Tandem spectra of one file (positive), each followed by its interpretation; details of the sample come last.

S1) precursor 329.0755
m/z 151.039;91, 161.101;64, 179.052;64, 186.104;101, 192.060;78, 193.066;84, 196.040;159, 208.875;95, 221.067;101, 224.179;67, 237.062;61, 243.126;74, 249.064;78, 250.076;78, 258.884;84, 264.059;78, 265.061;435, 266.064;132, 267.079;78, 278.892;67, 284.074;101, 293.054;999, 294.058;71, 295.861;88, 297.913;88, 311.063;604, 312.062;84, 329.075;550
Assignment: Losses from the precursor: 2 H2O to 293.054. Ranked ion formulas (unconfirmed): C14H12F3N2O4+, score 0.18. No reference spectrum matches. tR 1.7 min.

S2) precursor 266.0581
m/z 85.048;35, 92.047;69, 93.068;48, 108.045;25 [C6H6NO+], 110.051;32, 111.059;33, 133.075;36 [C8H9N2+], 134.942;41, 136.058;55, 139.073;29, 156.011;427 [C6H6NO2S+ from *S(=O)(=O)c1ccc(N)cc1], 157.015;23, 165.018;25, 165.053;28, 184.062;39, 200.084;314, 201.088;29, 201.160;29, 205.048;35, 205.113;26, 216.015;37, 221.945;28, 226.068;35, 249.103;41, 256.937;30, 266.057;999 [precursor]
Assignment: [M+H]+ of C11H11N3O3S, probably 5-Hydroxysulfapyridine, Nc1ccc(S(=O)(=O)Nc2ccc(O)cn2)cc1. tR 2.0 min.
Structure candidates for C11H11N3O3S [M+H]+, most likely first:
5-Hydroxysulfapyridine, Nc1ccc(S(=O)(=O)Nc2ccc(O)cn2)cc1 (0.79)
not listed (0.21)

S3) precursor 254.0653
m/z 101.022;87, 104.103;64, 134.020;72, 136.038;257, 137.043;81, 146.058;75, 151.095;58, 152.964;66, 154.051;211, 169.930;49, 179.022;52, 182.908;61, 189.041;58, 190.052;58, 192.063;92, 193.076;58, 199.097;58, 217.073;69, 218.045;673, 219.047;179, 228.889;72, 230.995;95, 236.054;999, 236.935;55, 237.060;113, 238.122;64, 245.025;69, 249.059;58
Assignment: Losses from the precursor: H2O to 236.054, 2 H2O to 218.045. Ranked ion formulas (unconfirmed): C11H12NO6+, score 0.91. If right, neutral C11H11NO6, [M+H]+. Assuming C11H12NO6+: peaks explained: 236.054 C11H10NO5+, 218.045 C11H8NO4+, 101.022 C4H5O3+. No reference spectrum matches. tR 2.2 min.

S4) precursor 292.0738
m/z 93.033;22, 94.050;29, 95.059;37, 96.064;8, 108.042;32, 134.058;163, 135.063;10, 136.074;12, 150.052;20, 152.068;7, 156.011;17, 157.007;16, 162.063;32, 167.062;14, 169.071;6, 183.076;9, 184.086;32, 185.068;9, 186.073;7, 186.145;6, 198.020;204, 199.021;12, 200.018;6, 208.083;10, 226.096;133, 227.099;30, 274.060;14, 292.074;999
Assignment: Tentative composition C13H14N3O3S+. A better scan would help confirm this. tR 2.4 min.

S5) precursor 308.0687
m/z 82.050;8, 93.030;5, 108.043;27 [C6H6NO+], 109.038;20, 110.046;190, 111.053;39, 134.058;117, 135.063;17, 136.074;29, 150.055;17 [C8H8NO2+], 156.011;12 [C6H6NO2S+], 162.068;25 [C10H10O2+•], 172.066;8, 172.083;5, 173.001;22 [C5H5N2O3S+], 183.054;8, 185.071;8, 198.021;214 [C8H8NO3S+], 199.024;27, 199.074;10, 200.022;12, 200.080;71 [C11H10N3O+], 201.067;16, 242.091;224 [C13H12N3O2+ loss of H2O2S], 243.094;25, 244.108;13 [C13H14N3O2+ loss of O2S], 291.061;6, 308.069;999 [precursor]
Assignment: [M+H]+ of C13H13N3O4S; best candidate, uncertain: N-[4-[(3-hydroxy-2-pyridinyl)sulfamoyl]phenyl]acetamide, CC(=O)Nc1ccc(S(=O)(=O)Nc2ncccc2O)cc1. tR 2.5 min.
Structure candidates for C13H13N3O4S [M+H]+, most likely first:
N-[4-[(3-hydroxy-2-pyridinyl)sulfamoyl]phenyl]acetamide, CC(=O)Nc1ccc(S(=O)(=O)Nc2ncccc2O)cc1 (0.64)
N-[4-[(5-hydroxy-2-pyridinyl)sulfamoyl]phenyl]acetamide, CC(=O)Nc1ccc(S(=O)(=O)Nc2ccc(O)cn2)cc1 (0.08)
not listed (0.28)

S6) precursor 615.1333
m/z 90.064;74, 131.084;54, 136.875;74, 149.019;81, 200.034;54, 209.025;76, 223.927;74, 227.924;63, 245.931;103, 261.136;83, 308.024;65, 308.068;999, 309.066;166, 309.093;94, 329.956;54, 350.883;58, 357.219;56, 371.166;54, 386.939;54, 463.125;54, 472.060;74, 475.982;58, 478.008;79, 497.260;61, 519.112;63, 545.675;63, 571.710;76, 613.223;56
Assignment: Tentative composition C26H27N6O8S2+. Another ion of the same compound would help confirm this. tR 2.5 min.

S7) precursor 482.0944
m/z 93.046;13, 95.058;41, 154.064;49, 157.008;16, 166.064;34, 167.069;54 [C9H11O3+], 168.078;14, 182.057;37 [C9H10O4+•], 182.081;14 [C9H12NO3+], 233.104;12 [C11H13N4O2+], 243.092;42, 246.022;12 [C12H8NO3S+], 246.100;19, 258.102;56, 259.110;125, 260.119;249, 261.119;41, 291.098;15, 324.079;22, 325.094;20, 326.095;13 [C17H16N3O2S+ from *c1ccc(Nc2ccc(S(=O)(=O)Nc3ccccn3)cc2)cc1], 340.075;191 [C17H14N3O3S+], 341.075;24, 342.081;12, 352.163;24, 416.113;37, 417.117;12, 482.094;999 [precursor]
Assignment: [M+H]+ of C22H19N5O4S2, probably O=S(=O)(Nc1ccccn1)c1ccc(Nc2ccc(S(=O)(=O)Nc3ccccn3)cc2)cc1. tR 3.2 min.
Structure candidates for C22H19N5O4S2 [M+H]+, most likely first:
O=S(=O)(Nc1ccccn1)c1ccc(Nc2ccc(S(=O)(=O)Nc3ccccn3)cc2)cc1 (0.71)
not listed (0.29)

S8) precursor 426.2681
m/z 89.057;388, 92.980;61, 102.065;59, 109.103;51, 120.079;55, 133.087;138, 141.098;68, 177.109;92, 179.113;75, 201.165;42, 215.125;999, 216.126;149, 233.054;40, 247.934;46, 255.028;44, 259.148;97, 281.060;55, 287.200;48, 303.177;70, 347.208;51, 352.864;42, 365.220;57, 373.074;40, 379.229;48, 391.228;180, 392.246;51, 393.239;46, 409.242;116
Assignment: Tentative composition C19H40NO9+. A better scan would help confirm this. Some main peaks are unassigned, so the spectrum may be mixed. tR 3.6 min.

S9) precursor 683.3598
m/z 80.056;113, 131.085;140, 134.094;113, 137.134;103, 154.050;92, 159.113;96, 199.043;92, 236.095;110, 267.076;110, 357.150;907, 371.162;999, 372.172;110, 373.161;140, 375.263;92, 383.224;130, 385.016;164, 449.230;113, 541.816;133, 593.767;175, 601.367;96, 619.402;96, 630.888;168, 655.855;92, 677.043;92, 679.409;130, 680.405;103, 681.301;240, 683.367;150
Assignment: By mass alone: 131.085 C10H11+. Formula: undetermined. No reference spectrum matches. tR 5.5 min.

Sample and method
Sample origin: Homo sapiens
Acquired on: maXis impact HD
Extract: 90% ethanol-water
Material: stool (fecal swab)
Method: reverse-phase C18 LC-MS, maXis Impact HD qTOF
Data set: American Gut Phase 1 - Metabolomics
Keywords: human, stool, fecal, metabolome
